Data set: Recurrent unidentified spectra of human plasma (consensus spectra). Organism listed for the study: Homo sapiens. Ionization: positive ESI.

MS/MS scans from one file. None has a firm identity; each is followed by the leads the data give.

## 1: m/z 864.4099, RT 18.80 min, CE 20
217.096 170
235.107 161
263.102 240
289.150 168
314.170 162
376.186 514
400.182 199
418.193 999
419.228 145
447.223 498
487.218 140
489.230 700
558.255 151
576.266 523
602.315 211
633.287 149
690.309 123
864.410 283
Best ion formula, uncertain: C38H58N9O14+.
Ranked candidates for C38H57N9O14 [M+H]+: CC(C)CC(NC(=O)C(Cc1ccccc1)NC(=O)C(N)CC(=O)O)C(=O)NC(C)C(=O)NC(CCC(=O)O)C(=O)NCC(=O)NCC(=O)NCC(=O)NC(C(=O)O)C(C)C (in silico), p=0.15; not listed, p=0.85
Fragment ions: 217.096 = C12H13N2O2+; 235.107 = C12H15N2O3+; 263.102 = C13H15N2O4+; 289.150 = C11H21N4O5+; 314.170 = C14H24N3O5+; 376.186 = C19H26N3O5+; 690.309 = C31H44N7O11+ loss of C7H14N2O3; 864.410 = C38H58N9O14+ precursor

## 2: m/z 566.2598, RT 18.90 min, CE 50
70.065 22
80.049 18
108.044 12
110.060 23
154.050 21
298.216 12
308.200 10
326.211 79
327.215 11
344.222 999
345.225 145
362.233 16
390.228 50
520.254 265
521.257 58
Best ion formula, uncertain: C28H40NO11+.
Fragment ions: 326.211 = C21H28NO2+; 344.222 = C21H30NO3+; 390.228 = C22H32NO5+ loss of C6H8O6; 520.254 = C27H38NO9+ loss of CH2O2

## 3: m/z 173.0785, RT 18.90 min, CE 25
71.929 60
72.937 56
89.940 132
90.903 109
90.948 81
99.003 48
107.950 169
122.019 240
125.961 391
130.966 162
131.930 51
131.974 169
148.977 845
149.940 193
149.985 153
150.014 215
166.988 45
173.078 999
Best ion formula, uncertain: C6H14NaO4+. The call may need more than this one scan. Much of the strong signal is not assigned to this ion.

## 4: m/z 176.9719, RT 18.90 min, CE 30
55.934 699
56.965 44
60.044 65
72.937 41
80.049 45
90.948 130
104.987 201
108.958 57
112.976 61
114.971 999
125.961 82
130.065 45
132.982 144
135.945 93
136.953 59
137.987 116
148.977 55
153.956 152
Reads as inorganic or metal-containing ion.

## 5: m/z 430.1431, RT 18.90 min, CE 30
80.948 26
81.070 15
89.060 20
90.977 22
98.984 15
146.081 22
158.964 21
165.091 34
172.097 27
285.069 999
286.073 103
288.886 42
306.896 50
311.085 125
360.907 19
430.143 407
Likely formula C21H23N3O5S ([M+H]+, ion C21H24N3O5S+). Likely class: Benzothiazepines.
Fragment ions: 285.069 = C15H13N2O2S+ loss of C6H11NO3; 311.085 = C17H15N2O2S+ loss of C4H9NO3; 430.143 = C21H24N3O5S+ precursor

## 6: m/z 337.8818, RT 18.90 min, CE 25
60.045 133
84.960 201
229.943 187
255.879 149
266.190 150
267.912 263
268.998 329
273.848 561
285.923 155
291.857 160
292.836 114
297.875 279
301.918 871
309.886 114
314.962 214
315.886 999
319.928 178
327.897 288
Reads as inorganic or metal-containing ion.

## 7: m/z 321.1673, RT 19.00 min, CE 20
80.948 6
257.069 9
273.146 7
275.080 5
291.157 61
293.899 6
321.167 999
Likely formula C16H26O5 ([M+Na]+, ion C16H26NaO5+).
Fragment ions: 273.146 = C15H22NaO3+ loss of CH4O2; 291.157 = C15H24NaO4+ loss of CH2O; 321.167 = C16H26NaO5+ precursor

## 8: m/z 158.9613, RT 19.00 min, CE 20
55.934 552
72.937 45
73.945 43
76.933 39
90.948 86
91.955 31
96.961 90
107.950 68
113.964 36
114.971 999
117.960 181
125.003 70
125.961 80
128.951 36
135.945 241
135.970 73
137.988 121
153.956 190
Reads as inorganic or metal-containing ion.

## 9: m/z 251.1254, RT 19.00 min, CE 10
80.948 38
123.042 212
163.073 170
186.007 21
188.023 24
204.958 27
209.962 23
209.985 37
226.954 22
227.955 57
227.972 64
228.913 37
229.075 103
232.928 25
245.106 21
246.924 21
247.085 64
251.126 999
Best ion formula, uncertain: C12H20NaO4+.

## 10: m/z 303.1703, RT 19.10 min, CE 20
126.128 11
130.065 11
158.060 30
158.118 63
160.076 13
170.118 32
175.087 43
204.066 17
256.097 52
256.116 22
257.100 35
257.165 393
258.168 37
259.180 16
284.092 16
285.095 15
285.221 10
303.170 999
Likely formula C17H22N2O3 ([M+H]+, ion C17H23N2O3+).
Fragment ions: 158.060 = C10H8NO+ loss of C7H15NO2; 158.118 = C8H16NO2+ loss of C9H7NO; 170.118 = C9H16NO2+ loss of C8H7NO; 175.087 = C10H11N2O+ loss of C7H12O2; 204.066 = C11H10NO3+ loss of C6H13N; 257.165 = C16H21N2O+ loss of CH2O2; 259.180 = C16H23N2O+ loss of CO2; 303.170 = C17H23N2O3+ precursor

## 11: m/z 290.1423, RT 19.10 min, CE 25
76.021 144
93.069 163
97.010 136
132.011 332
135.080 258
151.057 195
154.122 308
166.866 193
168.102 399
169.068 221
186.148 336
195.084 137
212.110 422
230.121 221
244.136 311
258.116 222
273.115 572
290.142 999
Best ion formula, uncertain: C13H24NO4S+.
Fragment ions: 76.021 = C2H6NS+; 93.069 = C7H9+ loss of C6H15NO4S; 97.010 = C5H5S+ loss of C8H19NO4; 132.011 = C4H6NO2S+ loss of C9H18O2; 135.080 = C9H11O+ loss of C4H13NO3S; 151.057 = C9H11S+ loss of C4H13NO4; 154.122 = C9H16NO+ loss of C4H8O3S; 168.102 = C9H14NO2+ loss of C4H10O2S; 169.068 = C9H13OS+ loss of C4H11NO3; 186.148 = C10H20NO2+ loss of C3H4O2S; 195.084 = C11H15OS+ loss of C2H9NO3; 212.110 = C11H18NOS+ loss of C2H6O3; 230.121 = C11H20NO2S+ loss of C2H4O2; 244.136 = C12H22NO2S+ loss of CH2O2; 258.116 = C12H20NO3S+ loss of CH4O; 273.115 = C13H21O4S+ loss of NH3; 290.142 = C13H24NO4S+ precursor

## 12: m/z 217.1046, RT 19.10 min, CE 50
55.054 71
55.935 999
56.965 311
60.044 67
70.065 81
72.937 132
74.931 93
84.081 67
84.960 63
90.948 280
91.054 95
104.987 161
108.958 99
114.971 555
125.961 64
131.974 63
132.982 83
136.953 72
Best ion formula, uncertain: C8H18NaO5+. The call may need more than this one scan. Much of the strong signal is not assigned to this ion.

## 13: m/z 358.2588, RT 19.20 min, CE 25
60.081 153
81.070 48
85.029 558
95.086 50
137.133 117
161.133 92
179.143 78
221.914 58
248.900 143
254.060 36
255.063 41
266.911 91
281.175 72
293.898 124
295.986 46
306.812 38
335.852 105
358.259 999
Composition C19H36NO5+; not identified further. Likely class: Fatty Acyls.
Fragment ions: 60.081 = C3H10N+; 81.070 = C6H9+; 85.029 = C4H5O2+; 95.086 = C7H11+; 137.133 = C10H17+; 161.133 = C12H17+ loss of C7H19NO5; 179.143 = C12H19O+ loss of C7H17NO4; 281.175 = C16H25O4+ loss of C3H11NO; 358.259 = C19H36NO5+ precursor

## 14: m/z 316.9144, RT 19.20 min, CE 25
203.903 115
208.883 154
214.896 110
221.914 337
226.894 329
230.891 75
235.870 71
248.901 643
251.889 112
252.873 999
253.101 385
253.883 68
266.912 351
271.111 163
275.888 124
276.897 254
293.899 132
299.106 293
Reads as inorganic or metal-containing ion.

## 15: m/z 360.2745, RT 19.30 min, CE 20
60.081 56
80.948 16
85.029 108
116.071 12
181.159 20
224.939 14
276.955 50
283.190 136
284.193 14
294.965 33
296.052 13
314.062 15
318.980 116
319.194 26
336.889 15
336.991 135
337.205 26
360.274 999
Best ion formula, uncertain: C19H38NO5+.

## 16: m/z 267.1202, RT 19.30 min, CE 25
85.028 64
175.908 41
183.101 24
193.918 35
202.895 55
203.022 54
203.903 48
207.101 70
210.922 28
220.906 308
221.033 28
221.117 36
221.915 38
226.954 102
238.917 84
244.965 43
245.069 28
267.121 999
Best ion formula, uncertain: C12H20NaO5+. The call may need more than this one scan.

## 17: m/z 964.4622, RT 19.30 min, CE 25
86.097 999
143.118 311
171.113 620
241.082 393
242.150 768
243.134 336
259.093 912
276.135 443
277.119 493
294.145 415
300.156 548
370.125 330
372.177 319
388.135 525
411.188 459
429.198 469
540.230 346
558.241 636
Likely formula C43H65N9O16 ([M+H]+, ion C43H66N9O16+).
Fragment ions: 86.097 = C5H12N+; 143.118 = C7H15N2O+; 171.113 = C8H15N2O2+; 242.150 = C11H20N3O3+; 243.134 = C11H19N2O4+; 276.135 = C14H18N3O3+; 300.156 = C13H22N3O5+; 372.177 = C16H26N3O7+; 411.188 = C18H27N4O7+

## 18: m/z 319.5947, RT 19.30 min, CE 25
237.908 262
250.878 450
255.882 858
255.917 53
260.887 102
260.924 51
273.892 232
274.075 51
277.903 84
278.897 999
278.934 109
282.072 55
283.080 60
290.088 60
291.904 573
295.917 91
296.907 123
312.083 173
Reads as inorganic or metal-containing ion.

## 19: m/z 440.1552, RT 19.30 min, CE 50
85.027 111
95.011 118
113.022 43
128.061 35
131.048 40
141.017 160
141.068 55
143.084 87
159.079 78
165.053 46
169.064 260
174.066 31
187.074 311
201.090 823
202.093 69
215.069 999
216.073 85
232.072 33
Likely formula C20H22O10 ([M+NH4]+, ion C20H26NO10+).

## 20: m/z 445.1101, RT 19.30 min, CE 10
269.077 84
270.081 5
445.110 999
Composition C20H22NaO10+; not identified further. Another ion of the same compound would help confirm this.

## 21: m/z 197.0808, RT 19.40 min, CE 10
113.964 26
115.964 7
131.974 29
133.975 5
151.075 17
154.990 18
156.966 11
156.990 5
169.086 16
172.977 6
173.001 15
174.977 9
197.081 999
Best ion formula, uncertain: C10H13O4+.

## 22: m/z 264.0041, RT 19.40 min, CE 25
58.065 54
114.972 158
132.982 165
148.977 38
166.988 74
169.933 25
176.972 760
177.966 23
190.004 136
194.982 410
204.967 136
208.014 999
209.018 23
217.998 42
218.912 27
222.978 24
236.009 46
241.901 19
Reads as inorganic or metal-containing ion.

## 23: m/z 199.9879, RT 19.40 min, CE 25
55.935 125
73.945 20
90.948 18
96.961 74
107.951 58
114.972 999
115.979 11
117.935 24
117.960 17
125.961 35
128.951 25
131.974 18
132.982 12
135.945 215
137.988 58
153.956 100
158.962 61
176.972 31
Reads as inorganic or metal-containing ion.

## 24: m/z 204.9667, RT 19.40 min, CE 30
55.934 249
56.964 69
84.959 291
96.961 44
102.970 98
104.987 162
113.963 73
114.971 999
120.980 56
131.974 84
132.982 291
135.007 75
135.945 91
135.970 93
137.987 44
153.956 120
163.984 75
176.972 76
Reads as inorganic or metal-containing ion.

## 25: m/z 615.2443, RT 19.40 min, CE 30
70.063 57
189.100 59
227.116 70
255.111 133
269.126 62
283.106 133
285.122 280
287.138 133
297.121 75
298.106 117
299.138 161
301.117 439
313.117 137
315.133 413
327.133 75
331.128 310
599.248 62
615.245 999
Likely formula C33H34N4O8 ([M+H]+, ion C33H35N4O8+).
